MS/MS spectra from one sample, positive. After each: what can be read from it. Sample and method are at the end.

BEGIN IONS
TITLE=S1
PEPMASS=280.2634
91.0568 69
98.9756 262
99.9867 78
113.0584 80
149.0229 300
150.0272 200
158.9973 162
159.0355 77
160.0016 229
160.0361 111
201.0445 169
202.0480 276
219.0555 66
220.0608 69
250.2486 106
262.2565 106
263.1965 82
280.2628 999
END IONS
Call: Unassigned. It comes off at 88 s.

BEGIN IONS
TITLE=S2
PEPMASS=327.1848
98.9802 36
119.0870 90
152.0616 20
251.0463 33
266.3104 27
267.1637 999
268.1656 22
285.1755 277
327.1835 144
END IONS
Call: Reads as metal adduct ion. It comes off at 88 s.

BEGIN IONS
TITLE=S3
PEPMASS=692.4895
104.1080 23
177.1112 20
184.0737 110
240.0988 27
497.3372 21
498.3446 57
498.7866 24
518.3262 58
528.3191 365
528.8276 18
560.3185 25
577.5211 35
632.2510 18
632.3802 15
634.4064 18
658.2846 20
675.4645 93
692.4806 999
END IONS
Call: Mass differences fit NH3 to 675.4645. Fragments with one fitting formula: 104.1080 C5H14NO+. It comes off at 98 s.

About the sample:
Species: Homo sapiens
Material: cultured liver cells
Strain: Huh-7
Method: positive mode QTOF
Dataset: Metabolomics Workbench ST000665 - GNPS - Nonalcoholic fatty liver disease (NAFLD) Studies
